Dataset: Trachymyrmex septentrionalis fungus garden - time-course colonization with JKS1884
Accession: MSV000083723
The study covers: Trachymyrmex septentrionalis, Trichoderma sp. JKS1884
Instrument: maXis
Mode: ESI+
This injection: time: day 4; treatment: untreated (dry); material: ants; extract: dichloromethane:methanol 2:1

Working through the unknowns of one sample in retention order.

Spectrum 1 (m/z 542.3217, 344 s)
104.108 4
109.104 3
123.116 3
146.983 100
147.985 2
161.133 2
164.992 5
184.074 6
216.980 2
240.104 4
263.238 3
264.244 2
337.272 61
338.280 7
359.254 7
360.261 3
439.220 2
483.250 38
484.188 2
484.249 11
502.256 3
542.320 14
C26H50NNaO7P+; most likely C26H50NO7P as [M+Na]+. No structure assigned. Estimated probability 0.97.
Assigned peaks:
- 146.983 C2H5NaO4P+
- 164.992 C2H7NaO5P+
- 337.272 C19H38NaO3+
- 483.250 C23H41NaO7P+ (loss of C3H9N)
- 484.249 C22H40NNaO7P+ (loss of C4H10)
- 542.320 C26H50NNaO7P+ (precursor)

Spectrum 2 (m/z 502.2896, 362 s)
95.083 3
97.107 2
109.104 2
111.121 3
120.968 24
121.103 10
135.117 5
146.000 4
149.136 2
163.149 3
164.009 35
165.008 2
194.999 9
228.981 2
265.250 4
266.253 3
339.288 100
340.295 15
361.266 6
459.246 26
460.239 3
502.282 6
C23H46NNaO7P+; most likely C23H46NO7P as [M+Na]+. No structure assigned. Estimated probability 0.95.
Assigned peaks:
- 135.117 C10H15+
- 164.009 C2H8NNaO4P+
- 339.288 C19H40NaO3+

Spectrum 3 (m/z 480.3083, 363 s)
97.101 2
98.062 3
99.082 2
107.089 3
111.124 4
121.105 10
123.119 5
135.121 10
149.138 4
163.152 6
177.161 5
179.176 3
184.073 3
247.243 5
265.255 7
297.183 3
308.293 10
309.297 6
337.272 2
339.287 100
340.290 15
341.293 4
The ion is C23H47NO7P+. A better scan would help confirm this.

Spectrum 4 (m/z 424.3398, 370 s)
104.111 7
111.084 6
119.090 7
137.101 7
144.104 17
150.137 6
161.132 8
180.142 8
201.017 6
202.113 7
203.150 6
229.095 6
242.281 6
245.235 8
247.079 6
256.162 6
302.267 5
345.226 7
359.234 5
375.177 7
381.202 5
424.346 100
Tentative composition C25H46NO4+. A better scan would help confirm this.

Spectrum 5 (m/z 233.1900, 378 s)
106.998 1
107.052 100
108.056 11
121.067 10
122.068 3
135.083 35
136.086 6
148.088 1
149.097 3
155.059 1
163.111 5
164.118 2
Tentative composition C16H25O+. A better scan would help confirm this. Much of the strong signal is not assigned to this ion.

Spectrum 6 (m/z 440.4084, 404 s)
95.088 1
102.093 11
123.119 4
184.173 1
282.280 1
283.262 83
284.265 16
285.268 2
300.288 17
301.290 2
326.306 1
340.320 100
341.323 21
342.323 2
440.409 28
The ion is C27H54NO3+. A better scan would help confirm this.

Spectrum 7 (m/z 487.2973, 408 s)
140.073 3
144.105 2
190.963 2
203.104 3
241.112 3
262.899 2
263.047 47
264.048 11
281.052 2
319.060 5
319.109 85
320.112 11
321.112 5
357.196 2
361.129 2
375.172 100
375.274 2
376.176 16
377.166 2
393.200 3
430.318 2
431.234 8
[M+H]+ of C29H43O4P; best candidate, uncertain: CC(C)(C)c1cc2c(c(C(C)(C)C)c1)OP(=O)(O)Oc1c(cc(C(C)(C)C)cc1C(C)(C)C)C2. A better scan would help confirm this. Estimated probability 0.53.
Ranked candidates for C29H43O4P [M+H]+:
- CC(C)(C)c1cc2c(c(C(C)(C)C)c1)OP(=O)(O)Oc1c(cc(C(C)(C)C)cc1C(C)(C)C)C2 0.53
- other 0.47
Assigned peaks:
- 263.047 C13H12O4P+
- 319.109 C17H20O4P+
- 375.172 C21H28O4P+
- 431.234 C25H36O4P+ (loss of C4H8)

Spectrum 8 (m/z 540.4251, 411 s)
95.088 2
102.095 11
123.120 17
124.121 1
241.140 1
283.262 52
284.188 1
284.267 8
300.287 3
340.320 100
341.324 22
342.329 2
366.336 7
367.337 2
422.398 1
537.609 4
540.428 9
Tentative composition C31H58NO6+. A better scan would help confirm this.
